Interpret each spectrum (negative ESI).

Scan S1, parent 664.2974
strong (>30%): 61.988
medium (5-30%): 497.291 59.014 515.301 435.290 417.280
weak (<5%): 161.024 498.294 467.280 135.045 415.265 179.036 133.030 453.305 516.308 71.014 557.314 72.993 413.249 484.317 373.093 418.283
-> Ion formula probably C33H46NO13-. (p = 0.61). Energy setting: 27.5.
Assigned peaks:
- 59.014 C2H3O2-
- 161.024 C9H5O3-
- 417.280 C29H37O2-
- 497.291 C30H41O6-

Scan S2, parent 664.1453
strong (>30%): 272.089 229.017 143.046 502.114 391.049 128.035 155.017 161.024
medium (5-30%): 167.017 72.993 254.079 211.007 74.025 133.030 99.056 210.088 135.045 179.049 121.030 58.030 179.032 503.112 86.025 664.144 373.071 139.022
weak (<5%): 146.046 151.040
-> By mass alone: 143.046 C5H7N2O3-, 128.035 C5H6NO3-, 121.030 C7H5O2-, 99.056 C4H7N2O-, 86.025 C3H4NO2-, 74.025 C2H4NO2-, 72.993 C2HO3-, 58.030 C2H4NO-. Often a marker: 74.025 (glycinate); isomers are possible. Energy setting: 27.5.

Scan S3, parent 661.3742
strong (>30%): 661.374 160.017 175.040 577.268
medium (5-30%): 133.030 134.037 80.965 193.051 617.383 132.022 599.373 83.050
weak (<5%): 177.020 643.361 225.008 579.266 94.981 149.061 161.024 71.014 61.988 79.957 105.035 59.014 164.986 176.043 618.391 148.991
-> Ion formula probably C40H53O8-. (p = 0.85). Energy setting: 27.5.
Assigned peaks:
- 59.014 C2H3O2-
- 71.014 C3H3O2-
- 83.050 C5H7O-
- 105.035 C7H5O-
- 133.030 C8H5O2-
- 134.037 C8H6O2-•
- 149.061 C9H9O2-
- 161.024 C9H5O3-
- 175.040 C10H7O3-
- 177.020 C9H5O4-
- 193.051 C10H9O4-
- 661.374 precursor

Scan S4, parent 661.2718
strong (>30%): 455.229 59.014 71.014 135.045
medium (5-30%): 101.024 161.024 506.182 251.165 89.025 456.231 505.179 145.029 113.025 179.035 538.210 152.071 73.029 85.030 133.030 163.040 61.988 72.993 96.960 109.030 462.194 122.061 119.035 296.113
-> Likely formula C30H46O16 ([M-H]-, ion C30H45O16-). (p = 0.81). Energy setting: 27.5.
Assigned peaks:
- 59.014 C2H3O2-
- 71.014 C3H3O2-
- 72.993 C2HO3-
- 73.029 C3H5O2-
- 85.030 C4H5O2-
- 89.025 C3H5O3-
- 101.024 C4H5O3-
- 109.030 C6H5O2-
- 113.025 C5H5O3-
- 119.035 C4H7O4-
- 133.030 C8H5O2-
- 135.045 C8H7O2-
- 145.029 C9H5O2-
- 161.024 C9H5O3-
- 163.040 C9H7O3-
- 179.035 C9H7O4-
- 251.165 C15H23O3-
- 455.229 C23H35O9-
- 505.179 C18H33O16-

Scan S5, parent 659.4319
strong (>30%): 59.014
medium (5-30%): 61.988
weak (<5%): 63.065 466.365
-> Ion formula probably C42H59O6-. (p = 0.71). Energy setting: 27.5.
Assigned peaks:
- 59.014 C2H3O2-

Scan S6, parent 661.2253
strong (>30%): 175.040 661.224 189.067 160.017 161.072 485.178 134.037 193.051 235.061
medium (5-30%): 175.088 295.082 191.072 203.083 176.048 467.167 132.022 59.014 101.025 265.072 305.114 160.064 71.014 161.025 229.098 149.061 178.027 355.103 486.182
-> By mass alone: 161.072 C9H9N2O-, 101.025 C4H5O3-, 71.014 C3H3O2-, 59.014 C2H3O2-. Energy setting: 27.5.

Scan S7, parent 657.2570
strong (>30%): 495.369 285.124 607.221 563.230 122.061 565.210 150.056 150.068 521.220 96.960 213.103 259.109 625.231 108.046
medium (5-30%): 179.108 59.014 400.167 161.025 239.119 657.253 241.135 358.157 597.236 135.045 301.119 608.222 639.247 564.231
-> Precursor loses H2O to 639.247, CH4O to 625.231, C2H4O2 to 597.236. By mass alone: 122.061 C7H8NO-, 108.046 C6H6NO-, 59.014 C2H3O2-. Energy setting: 27.5.

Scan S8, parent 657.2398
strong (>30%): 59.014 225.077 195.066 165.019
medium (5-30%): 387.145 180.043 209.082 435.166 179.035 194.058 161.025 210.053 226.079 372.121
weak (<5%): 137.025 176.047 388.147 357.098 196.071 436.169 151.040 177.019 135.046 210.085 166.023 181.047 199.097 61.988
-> [M+CH3COO]- of C28H38O14; a weak lead is COc1cc(C=CCO)cc(OC)c1OC(CO)C(O)c1cc(OC)c(OC2OC(CO)C(O)C(O)C2O)c(OC)c1 or something close to it. (p = 0.52). Energy setting: 27.5.
Assigned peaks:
- 59.014 C2H3O2-
- 161.025 C9H5O3-
- 165.019 C8H5O4-
- 179.035 C9H7O4-
- 180.043 C9H8O4-•
- 194.058 C10H10O4-•
- 195.066 C10H11O4-
- 209.082 C11H13O4-
- 225.077 C11H13O5-
- 387.145 C21H23O7-
- 435.166 C22H27O9-
Structure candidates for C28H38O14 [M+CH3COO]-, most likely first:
- COc1cc(C=CCO)cc(OC)c1OC(CO)C(O)c1cc(OC)c(OC2OC(CO)C(O)C(O)C2O)c(OC)c1 0.20
- none of these 0.80

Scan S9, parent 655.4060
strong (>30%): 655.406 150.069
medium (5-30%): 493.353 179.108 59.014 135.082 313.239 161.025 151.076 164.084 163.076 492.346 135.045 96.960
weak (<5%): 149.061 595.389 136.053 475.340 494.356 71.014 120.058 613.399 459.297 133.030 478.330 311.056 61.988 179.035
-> Precursor loses C6H10O5 to 493.353. By mass alone: 135.082 C9H11O-, 71.014 C3H3O2-, 59.014 C2H3O2-. Energy setting: 27.5.

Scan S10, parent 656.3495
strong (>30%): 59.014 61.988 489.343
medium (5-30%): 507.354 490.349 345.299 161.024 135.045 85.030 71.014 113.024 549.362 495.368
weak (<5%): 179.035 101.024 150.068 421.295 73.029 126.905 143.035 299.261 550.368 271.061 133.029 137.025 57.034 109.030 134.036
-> By mass alone: 113.024 C5H5O3-, 85.030 C4H5O2-, 71.014 C3H3O2-, 59.014 C2H3O2-. Energy setting: 27.5.

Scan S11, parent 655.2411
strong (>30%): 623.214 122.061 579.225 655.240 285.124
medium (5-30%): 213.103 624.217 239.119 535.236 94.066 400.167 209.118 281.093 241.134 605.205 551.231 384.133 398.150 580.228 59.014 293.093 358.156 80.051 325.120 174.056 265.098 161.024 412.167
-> By mass alone: 122.061 C7H8NO-, 94.066 C6H8N-, 80.051 C5H6N-, 59.014 C2H3O2-. Energy setting: 27.5.

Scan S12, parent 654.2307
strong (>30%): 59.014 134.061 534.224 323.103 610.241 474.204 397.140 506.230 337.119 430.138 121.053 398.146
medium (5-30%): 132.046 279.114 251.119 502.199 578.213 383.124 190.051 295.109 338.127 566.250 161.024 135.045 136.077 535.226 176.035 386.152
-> Precursor loses CO2 to 610.241. By mass alone: 136.077 C8H10NO-, 134.061 C8H8NO-, 59.014 C2H3O2-. Energy setting: 27.5.

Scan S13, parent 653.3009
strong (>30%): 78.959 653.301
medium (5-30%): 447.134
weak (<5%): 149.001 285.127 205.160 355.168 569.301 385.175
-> Ion formula probably C33H51O9P2-. (p = 0.64). Energy setting: 27.5.
Assigned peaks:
- 78.959 O3P-
- 149.001 C4H6O4P-
- 653.301 precursor

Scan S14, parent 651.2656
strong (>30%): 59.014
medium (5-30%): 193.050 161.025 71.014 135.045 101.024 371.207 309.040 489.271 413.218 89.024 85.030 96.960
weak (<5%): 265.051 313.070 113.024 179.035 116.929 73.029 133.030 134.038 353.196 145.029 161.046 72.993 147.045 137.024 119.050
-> Ion formula probably C32H43O14-. (p = 0.83). Energy setting: 27.5.
Assigned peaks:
- 59.014 C2H3O2-
- 71.014 C3H3O2-
- 73.029 C3H5O2-
- 85.030 C4H5O2-
- 89.024 C3H5O3-
- 101.024 C4H5O3-
- 113.024 C5H5O3-
- 135.045 C8H7O2-
- 161.025 C9H5O3-
- 179.035 C9H7O4-
- 265.051 C16H9O4-
- 309.040 C17H9O6-
- 413.218 C21H33O8-

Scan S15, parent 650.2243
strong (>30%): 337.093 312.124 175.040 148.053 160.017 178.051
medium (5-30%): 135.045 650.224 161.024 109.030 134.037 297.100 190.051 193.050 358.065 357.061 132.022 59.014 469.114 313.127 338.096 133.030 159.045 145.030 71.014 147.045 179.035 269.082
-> Ion formula probably C34H36NO12-. (p = 0.79). Energy setting: 27.5.
Assigned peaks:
- 59.014 C2H3O2-
- 71.014 C3H3O2-
- 109.030 C6H5O2-
- 133.030 C8H5O2-
- 134.037 C8H6O2-•
- 135.045 C8H7O2-
- 145.030 C9H5O2-
- 147.045 C9H7O2-
- 148.053 C9H8O2-•
- 159.045 C10H7O2-
- 161.024 C9H5O3-
- 175.040 C10H7O3-
- 178.051 C9H8NO3-
- 179.035 C9H7O4-
- 190.051 C10H8NO3-
- 193.050 C10H9O4-
- 269.082 C16H13O4-
- 312.124 C18H18NO4-
- 337.093 C16H17O8-
- 357.061 C18H13O8-
- 650.224 precursor

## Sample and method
Study organism: Perilla frutescens
Instrument: Q Exactive
Study: Reference metabolome of Perilla frutescens, several tissues, redundant spectra removed
